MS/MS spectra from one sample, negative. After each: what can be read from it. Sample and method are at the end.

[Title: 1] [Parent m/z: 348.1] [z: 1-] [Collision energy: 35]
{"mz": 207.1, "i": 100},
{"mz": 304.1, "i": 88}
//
Ion formula probably C16H18N3O4S-. A better scan would help confirm this. tR 2963 s.

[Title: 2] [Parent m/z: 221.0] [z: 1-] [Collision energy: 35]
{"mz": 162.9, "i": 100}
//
Ion formula C8H5Cl2O3-; adduct and structure open. What was isolated is the M+2 isotope of that ion. tR 2963 s.

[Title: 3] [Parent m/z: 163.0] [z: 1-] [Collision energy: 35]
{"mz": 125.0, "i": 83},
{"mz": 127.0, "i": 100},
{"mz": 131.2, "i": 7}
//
Likely inorganic or metal-containing ion. A better scan would help confirm this. (p = 0.78). tR 2963 s.

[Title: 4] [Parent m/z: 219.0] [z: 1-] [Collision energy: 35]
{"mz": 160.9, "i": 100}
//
Ion formula C8H5Cl2O3-; adduct and structure open. A better scan would help confirm this. tR 2964 s.

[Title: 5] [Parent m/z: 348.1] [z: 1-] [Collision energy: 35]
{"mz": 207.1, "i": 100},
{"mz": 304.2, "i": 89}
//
Tentatively Ampicillin, CC1(C)SC2C(NC(=O)C(N)c3ccccc3)C(=O)N2C1C(=O)O or a related isomer (C16H19N3O4S, [M-H]-). A better scan would help confirm this. (p = 0.56). tR 2965 s.
Possible structures for C16H19N3O4S [M-H]- (probability): Ampicillin, CC1(C)SC2C(NC(=O)C(N)c3ccccc3)C(=O)N2C1C(=O)O, p=56%; CC1(C)SC2CN(NC(=O)Cc3ccccc3)C(=O)N2C1C(=O)O, p=6%; Penicillin T, CC1(C)SC2C(NC(=O)Cc3ccc(N)cc3)C(=O)N2C1C(=O)O, p=6%; cephradine, CC1=C(C(=O)O)N2C(=O)C(NC(=O)C(N)C3=CCC=CC3)C2SC1, p=4%; none of these, p=28%

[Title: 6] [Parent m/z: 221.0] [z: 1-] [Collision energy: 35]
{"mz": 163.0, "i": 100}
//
Ion formula probably C8H5Cl2O3-. What was isolated is the M+2 isotope of that ion. tR 2965 s.

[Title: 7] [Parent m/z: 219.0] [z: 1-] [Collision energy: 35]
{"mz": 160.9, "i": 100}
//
Ion formula probably C8H5Cl2O3-. A better scan would help confirm this. tR 2966 s.

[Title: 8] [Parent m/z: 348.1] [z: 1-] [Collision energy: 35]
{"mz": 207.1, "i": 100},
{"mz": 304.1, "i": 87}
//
Ion formula probably C16H18N3O4S-. A better scan would help confirm this. tR 2966 s.

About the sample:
Listed for the study as a whole: Jatropha curcas, blank sample
MS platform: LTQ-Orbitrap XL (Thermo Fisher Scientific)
Run details: dev stage: stage 2; isolate: KDRI2022_SE15_JC0002; organism: Jatropha curcas
Title: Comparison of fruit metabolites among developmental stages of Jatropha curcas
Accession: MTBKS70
